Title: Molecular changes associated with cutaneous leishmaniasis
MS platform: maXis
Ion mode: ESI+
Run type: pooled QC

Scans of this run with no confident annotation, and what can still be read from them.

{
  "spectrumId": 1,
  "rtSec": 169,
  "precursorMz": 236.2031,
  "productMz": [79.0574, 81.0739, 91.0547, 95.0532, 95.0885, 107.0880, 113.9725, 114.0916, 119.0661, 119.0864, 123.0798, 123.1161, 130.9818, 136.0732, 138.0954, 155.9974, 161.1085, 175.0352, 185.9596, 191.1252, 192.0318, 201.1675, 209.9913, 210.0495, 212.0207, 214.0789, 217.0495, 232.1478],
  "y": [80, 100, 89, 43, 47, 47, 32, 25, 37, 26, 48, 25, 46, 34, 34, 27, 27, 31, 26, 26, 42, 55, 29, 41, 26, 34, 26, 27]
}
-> Neutral losses: H2O + NH3 to 201.1675. By mass alone: 119.0864 C9H11+, 91.0547 C7H7+. Commonly read as 91.0547 (benzyl or tropylium), though other structures fit.

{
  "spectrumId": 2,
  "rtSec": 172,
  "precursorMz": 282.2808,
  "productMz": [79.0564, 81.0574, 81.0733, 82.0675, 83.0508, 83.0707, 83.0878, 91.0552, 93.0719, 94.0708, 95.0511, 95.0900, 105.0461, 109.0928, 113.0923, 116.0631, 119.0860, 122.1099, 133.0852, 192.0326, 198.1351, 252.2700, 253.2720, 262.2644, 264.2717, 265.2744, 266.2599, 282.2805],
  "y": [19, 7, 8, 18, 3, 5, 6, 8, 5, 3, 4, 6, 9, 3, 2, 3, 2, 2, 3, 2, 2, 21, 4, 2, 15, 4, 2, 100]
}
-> Best ion formula, uncertain: C18H36NO+.

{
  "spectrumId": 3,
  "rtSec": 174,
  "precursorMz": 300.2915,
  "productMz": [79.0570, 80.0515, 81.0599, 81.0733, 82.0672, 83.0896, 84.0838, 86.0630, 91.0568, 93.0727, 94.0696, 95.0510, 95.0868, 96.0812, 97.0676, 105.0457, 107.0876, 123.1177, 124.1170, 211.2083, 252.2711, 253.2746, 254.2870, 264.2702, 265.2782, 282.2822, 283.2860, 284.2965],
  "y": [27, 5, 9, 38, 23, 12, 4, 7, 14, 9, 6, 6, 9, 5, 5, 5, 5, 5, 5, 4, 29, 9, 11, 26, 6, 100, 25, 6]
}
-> Best ion formula, uncertain: C18H38NO2+. This scan alone may not settle the call.

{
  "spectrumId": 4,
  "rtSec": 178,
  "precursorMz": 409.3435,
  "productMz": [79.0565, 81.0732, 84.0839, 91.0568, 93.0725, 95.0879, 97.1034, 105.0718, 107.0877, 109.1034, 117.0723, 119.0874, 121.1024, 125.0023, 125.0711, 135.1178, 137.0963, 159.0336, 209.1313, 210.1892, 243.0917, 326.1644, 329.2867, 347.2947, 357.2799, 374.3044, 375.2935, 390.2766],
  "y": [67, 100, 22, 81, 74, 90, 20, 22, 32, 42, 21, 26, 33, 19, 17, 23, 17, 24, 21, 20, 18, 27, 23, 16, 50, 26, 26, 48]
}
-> By mass alone: 135.1178 C10H15+, 121.1024 C9H13+.

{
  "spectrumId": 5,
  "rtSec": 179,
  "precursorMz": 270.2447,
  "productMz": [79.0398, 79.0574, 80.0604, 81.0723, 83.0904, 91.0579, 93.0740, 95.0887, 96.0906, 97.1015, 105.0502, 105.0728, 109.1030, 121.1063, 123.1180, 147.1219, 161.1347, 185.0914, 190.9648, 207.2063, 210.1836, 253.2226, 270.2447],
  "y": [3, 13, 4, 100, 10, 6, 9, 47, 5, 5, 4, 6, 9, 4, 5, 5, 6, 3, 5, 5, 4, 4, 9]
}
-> Best ion formula, uncertain: C16H32NO2+. This scan alone may not settle the call. Some main peaks are unassigned, so the spectrum may be mixed.

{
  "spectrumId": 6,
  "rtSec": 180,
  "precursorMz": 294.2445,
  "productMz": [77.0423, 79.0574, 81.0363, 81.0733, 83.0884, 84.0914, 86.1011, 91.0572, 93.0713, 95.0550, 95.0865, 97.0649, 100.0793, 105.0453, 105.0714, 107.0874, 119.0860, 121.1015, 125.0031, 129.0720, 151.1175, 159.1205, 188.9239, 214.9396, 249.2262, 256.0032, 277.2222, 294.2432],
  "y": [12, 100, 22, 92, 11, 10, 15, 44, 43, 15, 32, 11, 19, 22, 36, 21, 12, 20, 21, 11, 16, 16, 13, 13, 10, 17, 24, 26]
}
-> Best ion formula, uncertain: C18H32NO2+. This scan alone may not settle the call. Some main peaks are unassigned, so the spectrum may be mixed.

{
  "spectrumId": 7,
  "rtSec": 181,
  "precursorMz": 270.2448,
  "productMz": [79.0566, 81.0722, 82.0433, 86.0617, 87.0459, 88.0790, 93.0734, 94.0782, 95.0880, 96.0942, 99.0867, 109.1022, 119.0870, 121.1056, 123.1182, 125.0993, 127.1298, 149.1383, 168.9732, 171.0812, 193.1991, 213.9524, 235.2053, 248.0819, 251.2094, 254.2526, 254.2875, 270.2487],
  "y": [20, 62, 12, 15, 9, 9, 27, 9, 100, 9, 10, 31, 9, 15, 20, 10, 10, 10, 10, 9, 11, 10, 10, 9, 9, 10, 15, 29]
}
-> By mass alone: 123.1182 C9H15+, 109.1022 C8H13+.

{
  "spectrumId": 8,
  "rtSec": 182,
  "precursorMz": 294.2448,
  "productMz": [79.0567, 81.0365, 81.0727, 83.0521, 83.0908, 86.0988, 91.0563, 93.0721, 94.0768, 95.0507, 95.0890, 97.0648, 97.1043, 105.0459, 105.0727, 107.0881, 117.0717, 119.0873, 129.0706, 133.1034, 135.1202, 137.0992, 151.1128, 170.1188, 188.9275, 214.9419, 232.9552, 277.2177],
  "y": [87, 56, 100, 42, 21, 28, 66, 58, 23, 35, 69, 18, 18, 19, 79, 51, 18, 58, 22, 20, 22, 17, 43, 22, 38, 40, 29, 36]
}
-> Best ion formula, uncertain: C18H32NO2+. This scan alone may not settle the call. Some main peaks are unassigned, so the spectrum may be mixed.

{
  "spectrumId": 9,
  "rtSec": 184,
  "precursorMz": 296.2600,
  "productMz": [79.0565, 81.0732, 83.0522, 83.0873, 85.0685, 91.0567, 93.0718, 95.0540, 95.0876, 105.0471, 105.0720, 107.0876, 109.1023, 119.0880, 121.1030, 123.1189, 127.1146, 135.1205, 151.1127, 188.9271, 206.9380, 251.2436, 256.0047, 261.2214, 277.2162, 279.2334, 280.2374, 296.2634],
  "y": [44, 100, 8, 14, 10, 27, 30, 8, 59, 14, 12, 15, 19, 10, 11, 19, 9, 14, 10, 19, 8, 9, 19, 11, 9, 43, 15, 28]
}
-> Best ion formula, uncertain: C18H34NO2+. This ion alone may not settle the call. Some main peaks are unassigned, so the spectrum may be mixed.

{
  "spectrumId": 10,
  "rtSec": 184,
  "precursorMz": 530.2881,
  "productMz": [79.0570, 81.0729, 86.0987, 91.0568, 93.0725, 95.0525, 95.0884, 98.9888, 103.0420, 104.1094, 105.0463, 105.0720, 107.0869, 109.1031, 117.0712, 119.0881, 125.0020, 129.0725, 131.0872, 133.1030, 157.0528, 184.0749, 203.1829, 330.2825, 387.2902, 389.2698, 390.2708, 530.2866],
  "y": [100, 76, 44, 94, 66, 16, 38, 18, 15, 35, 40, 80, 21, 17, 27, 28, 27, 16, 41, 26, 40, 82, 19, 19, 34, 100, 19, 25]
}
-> Ion formula C24H46NNaO8P+; adduct and structure open. This ion alone may not settle the call. Some main peaks are unassigned, so the spectrum may be mixed.

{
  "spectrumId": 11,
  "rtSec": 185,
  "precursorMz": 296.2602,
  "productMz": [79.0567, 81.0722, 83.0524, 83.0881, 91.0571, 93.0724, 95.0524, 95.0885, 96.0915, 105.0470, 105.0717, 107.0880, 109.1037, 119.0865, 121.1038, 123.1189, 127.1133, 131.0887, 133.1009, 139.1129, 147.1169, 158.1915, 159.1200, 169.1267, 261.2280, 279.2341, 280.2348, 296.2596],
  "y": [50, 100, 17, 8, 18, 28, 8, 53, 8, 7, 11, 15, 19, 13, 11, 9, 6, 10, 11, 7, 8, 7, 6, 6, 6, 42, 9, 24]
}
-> Best ion formula, uncertain: C18H34NO2+. This ion alone may not settle the call. Some main peaks are unassigned, so the spectrum may be mixed.

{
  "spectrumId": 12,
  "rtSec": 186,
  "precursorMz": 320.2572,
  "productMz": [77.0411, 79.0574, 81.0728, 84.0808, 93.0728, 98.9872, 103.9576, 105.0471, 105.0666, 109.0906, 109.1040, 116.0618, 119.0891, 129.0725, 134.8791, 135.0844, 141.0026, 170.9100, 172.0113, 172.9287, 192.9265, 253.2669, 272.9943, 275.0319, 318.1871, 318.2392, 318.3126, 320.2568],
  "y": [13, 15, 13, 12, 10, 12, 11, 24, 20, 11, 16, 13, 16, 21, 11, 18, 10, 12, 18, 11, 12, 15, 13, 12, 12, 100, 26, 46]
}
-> Best ion formula, uncertain: C20H34NO2+. Some main peaks are unassigned, so the spectrum may be mixed.

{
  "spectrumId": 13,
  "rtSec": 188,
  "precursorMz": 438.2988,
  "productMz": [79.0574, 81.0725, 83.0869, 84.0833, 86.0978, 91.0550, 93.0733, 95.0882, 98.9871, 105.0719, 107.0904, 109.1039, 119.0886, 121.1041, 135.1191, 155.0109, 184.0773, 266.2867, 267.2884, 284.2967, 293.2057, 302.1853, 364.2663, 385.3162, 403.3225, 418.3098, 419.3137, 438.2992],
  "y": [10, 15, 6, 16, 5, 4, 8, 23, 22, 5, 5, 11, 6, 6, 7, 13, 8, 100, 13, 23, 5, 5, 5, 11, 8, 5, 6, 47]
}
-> Likely the lipid LPE O-16:1 (C21H44NO6P, [M+H]+).
Peak assignments: 438.2992: precursor; 284.2967: C18H38NO+ loss of C3H7O5P; 266.2867: C18H36N+ loss of C3H9O6P; 155.0109: C3H8O5P+; 91.0550: C7H7+; 86.0978: C5H12N+; 83.0869: C6H11+

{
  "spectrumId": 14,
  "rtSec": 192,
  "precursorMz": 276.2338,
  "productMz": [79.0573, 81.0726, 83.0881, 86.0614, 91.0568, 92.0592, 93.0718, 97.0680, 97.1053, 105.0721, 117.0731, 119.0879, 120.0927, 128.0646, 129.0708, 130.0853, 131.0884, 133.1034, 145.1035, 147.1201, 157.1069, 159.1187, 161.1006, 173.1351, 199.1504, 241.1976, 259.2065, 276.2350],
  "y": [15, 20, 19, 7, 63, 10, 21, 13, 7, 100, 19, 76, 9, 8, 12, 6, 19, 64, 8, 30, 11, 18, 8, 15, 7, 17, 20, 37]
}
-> Neutral losses: NH3 to 259.2065, H2O + NH3 to 241.1976. By mass alone: 86.0614 C4H8NO+.

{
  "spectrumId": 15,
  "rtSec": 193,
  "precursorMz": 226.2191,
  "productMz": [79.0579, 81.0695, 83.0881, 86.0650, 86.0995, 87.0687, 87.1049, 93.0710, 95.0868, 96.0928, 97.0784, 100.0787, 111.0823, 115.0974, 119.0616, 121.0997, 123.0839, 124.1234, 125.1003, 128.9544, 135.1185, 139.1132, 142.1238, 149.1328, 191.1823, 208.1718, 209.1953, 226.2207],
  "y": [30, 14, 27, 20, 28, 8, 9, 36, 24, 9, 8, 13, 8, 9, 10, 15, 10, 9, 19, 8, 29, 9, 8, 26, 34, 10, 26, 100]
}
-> Neutral losses: H2O + NH3 to 191.1823. By mass alone: 142.1238 C8H16NO+, 139.1132 C9H15O+, 95.0868 C7H11+.

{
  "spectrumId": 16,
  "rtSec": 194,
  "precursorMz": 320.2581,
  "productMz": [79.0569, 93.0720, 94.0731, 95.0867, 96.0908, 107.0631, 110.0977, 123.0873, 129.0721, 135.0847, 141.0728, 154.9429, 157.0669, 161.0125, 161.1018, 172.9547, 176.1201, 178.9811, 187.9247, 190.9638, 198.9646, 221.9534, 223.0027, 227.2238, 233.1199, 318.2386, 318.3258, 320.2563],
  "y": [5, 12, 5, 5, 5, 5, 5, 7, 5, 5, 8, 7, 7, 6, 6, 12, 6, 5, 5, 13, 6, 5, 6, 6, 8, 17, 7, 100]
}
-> Best ion formula, uncertain: C20H34NO2+.

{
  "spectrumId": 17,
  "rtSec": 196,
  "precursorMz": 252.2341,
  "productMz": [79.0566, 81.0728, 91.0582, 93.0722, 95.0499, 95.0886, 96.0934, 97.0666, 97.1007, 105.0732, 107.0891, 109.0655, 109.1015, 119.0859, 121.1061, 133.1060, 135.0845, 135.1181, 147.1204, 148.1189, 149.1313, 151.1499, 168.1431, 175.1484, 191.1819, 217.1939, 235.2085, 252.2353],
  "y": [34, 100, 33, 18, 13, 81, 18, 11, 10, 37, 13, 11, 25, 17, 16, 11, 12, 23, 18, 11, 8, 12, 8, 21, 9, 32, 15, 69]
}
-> Neutral losses: NH3 to 235.2085. By mass alone: 135.1181 C10H15+, 109.1015 C8H13+, 95.0499 C6H7O+.

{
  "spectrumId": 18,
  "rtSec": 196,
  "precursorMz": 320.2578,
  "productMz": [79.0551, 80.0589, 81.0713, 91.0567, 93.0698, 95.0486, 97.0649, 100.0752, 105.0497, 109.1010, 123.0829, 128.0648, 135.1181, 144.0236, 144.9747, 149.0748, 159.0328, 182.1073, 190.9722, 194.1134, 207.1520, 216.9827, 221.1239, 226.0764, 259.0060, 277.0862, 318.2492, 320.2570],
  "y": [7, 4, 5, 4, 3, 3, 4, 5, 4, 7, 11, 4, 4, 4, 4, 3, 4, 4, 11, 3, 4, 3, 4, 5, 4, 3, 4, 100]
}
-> Best ion formula, uncertain: C20H34NO2+.

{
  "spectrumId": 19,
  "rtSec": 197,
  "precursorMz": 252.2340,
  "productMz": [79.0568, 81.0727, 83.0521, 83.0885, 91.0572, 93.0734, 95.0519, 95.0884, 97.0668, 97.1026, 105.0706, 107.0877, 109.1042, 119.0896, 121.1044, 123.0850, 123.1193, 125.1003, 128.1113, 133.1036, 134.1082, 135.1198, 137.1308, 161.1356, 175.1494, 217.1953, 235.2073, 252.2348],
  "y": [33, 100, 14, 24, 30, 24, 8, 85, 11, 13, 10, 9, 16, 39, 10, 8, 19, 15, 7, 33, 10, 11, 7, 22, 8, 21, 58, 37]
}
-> Best ion formula, uncertain: C16H30NO+. Some main peaks are unassigned, so the spectrum may be mixed.
